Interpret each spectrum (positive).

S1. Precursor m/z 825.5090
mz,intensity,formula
825.508,999,C39H69N8O11+ precursor
486.257,960,
284.124,502,
397.209,316,
487.257,234,
199.183,174,C11H23N2O+
155.080,147,
285.127,142,
256.132,121,
227.175,117,
369.221,110,
599.340,105,
623.376,102,
468.244,96,
600.351,87,
398.221,78,
510.291,73,
200.184,58,
821.445,57,
624.383,56,
822.433,55,
127.085,54,
183.148,51,
203.137,49,
389.202,48,
340.255,47,C13H34N5O5+
371.194,46,
821.934,42,
Interpretation: Best ion formula, uncertain: C39H69N8O11+. RT 3.8 min.

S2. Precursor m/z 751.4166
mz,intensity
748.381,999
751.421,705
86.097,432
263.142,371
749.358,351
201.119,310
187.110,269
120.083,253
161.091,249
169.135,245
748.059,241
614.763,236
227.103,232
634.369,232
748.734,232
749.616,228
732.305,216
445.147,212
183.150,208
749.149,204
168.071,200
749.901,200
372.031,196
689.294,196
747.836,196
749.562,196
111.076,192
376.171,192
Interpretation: Fragments with one fitting formula: 86.097 C5H12N+. Often a marker: 86.097 (leucine or isoleucine immonium); isomers are possible. RT 3.8 min.

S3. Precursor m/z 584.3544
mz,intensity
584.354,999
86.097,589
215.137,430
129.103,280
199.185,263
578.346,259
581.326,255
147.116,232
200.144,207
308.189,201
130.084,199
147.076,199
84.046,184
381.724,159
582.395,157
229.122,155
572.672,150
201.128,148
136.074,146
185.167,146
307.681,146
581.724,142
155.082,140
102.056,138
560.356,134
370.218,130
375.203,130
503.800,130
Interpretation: Fragments with one fitting formula: 147.076 C5H11N2O3+, 129.103 C6H13N2O+, 102.056 C4H8NO2+, 86.097 C5H12N+, 84.046 C4H6NO+. Often a marker: 86.097 (leucine or isoleucine immonium), 84.046 (glutamate or glutamine fragment); isomers are possible. RT 3.9 min.

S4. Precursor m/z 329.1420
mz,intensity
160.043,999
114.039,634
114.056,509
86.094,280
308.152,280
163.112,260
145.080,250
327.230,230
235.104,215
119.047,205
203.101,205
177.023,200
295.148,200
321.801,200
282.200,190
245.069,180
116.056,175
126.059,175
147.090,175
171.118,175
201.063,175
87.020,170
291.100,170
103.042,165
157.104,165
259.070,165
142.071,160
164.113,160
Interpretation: Fragments with one fitting formula: 114.056 C5H8NO2+. RT 4.0 min.

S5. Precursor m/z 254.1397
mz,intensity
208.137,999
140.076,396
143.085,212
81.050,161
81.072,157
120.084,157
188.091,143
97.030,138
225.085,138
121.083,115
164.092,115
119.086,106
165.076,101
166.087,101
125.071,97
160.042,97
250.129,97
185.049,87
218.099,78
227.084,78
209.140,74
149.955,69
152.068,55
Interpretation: C13H20NO4+; most likely C13H19NO4 as [M+H]+. No structure assigned. RT 4.6 min.

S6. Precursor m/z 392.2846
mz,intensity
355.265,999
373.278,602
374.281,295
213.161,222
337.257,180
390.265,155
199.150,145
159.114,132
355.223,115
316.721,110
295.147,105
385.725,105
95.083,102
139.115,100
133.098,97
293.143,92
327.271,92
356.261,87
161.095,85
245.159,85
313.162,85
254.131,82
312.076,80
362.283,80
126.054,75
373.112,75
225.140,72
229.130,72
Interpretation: Not annotated. RT 5.8 min.

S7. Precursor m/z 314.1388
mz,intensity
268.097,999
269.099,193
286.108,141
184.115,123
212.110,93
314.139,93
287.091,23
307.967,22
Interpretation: Mass differences fit C2H4 to 286.108, C2H6O to 268.097. RT 6.0 min.

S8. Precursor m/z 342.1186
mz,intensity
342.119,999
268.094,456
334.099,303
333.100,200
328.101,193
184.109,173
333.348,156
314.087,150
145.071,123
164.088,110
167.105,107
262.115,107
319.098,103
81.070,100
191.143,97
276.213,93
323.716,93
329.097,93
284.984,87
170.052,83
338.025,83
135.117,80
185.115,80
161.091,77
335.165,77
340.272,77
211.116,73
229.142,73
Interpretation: Mass differences fit C2H4 to 314.087. Fragments with one fitting formula: 161.091 C6H13N2O3+. RT 6.0 min.

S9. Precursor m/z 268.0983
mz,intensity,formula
268.098,999,C16H14NO3+ precursor
184.112,127,C13H14N+ (loss of C3O3)
212.108,89,C14H14NO+ (loss of C2O2)
185.122,34,
128.069,23,
244.098,19,
156.080,15,
174.913,14,
237.143,14,
150.128,13,
168.088,13,
223.941,13,
240.186,13,
244.881,13,
241.844,12,
265.890,12,
167.078,11,
230.866,11,
147.079,10,
163.111,10,
148.059,9,
183.089,9,
194.101,9,
213.109,9,
102.057,8,
152.063,7,
190.960,7,
193.067,7,
Interpretation: Best ion formula, uncertain: C16H14NO3+. Possibly formed in the source. RT 6.0 min.

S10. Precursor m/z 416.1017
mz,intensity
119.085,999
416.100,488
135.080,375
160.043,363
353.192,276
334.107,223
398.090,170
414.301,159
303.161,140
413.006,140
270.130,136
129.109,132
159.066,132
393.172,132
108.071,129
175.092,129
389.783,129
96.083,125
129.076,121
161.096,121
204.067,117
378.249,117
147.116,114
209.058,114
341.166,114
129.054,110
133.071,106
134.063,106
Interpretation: Mass differences fit H2O to 398.090. RT 6.1 min.

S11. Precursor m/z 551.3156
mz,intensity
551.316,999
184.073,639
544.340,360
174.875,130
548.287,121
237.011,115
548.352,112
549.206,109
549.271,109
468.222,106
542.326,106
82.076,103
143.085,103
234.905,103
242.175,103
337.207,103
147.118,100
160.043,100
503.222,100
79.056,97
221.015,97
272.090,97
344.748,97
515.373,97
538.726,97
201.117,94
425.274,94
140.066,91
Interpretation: Fragments with one fitting formula: 147.118 C11H15+. RT 7.3 min.

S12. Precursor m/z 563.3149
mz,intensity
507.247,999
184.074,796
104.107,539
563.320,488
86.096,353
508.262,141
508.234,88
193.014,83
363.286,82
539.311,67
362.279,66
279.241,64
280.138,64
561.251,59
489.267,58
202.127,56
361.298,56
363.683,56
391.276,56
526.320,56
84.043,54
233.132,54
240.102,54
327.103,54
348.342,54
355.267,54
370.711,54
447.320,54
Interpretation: Fragments with one fitting formula: 104.107 C5H14NO+, 86.096 C5H12N+. Often a marker: 104.107 (choline); isomers are possible. RT 7.3 min.

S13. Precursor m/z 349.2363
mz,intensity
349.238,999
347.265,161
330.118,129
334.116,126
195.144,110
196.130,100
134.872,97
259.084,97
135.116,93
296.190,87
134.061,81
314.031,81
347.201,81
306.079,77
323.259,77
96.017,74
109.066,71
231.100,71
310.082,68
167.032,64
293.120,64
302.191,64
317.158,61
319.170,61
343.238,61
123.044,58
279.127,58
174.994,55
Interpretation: Ion formula C19H34NaO4+; adduct and structure open. This ion alone may not settle the call. RT 8.2 min.

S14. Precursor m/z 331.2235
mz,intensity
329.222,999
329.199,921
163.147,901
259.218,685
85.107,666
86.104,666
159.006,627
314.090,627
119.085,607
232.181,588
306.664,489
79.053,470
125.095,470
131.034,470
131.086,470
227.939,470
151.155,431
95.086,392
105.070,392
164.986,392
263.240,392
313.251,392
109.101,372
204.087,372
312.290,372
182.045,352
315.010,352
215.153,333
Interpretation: Fragments with one fitting formula: 131.086 C10H11+, 105.070 C8H9+, 95.086 C7H11+. RT 8.5 min.

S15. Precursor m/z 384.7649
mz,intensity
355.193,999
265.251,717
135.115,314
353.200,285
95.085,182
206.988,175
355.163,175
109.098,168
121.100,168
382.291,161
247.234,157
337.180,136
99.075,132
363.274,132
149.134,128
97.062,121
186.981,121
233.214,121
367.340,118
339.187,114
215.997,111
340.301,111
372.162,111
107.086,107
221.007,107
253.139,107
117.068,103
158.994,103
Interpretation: Fragments with one fitting formula: 149.134 C11H17+, 107.086 C8H11+. RT 10.0 min.

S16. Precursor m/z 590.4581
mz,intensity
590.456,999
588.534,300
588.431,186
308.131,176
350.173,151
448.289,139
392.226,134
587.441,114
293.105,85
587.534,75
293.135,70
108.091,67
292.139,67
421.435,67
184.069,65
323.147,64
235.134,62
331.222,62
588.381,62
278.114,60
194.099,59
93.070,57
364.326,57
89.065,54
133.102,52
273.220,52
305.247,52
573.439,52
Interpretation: Fragments with one fitting formula: 133.102 C10H13+, 93.070 C7H9+. RT 10.4 min.

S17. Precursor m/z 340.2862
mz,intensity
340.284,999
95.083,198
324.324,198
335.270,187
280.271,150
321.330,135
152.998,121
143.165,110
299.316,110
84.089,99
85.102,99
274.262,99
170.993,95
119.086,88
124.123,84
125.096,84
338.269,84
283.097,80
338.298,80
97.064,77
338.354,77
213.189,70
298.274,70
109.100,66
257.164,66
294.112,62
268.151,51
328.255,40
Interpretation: Best ion formula, uncertain: C20H38NO3+. RT 10.5 min.

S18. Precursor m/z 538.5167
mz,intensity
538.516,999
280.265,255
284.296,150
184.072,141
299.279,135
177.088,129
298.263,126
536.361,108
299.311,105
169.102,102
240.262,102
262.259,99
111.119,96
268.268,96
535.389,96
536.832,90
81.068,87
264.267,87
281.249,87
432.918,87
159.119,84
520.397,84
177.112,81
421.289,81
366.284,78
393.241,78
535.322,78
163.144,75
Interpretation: Fragments with one fitting formula: 169.102 C13H13+. RT 10.8 min.

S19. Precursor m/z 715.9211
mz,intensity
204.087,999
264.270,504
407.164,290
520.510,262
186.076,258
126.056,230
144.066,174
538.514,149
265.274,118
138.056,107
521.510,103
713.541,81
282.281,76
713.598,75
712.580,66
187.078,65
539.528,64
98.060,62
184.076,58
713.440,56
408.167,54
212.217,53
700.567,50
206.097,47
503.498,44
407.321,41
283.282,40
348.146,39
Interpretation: Fragments with one fitting formula: 144.066 C6H10NO3+, 138.056 C7H8NO2+, 126.056 C6H8NO2+. RT 10.8 min.

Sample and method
Organism or sample type: Mus musculus
Mass spectrometer: maXis
Method: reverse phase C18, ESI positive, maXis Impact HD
Material: feces
Extract: ethanol-water (9:1)
Data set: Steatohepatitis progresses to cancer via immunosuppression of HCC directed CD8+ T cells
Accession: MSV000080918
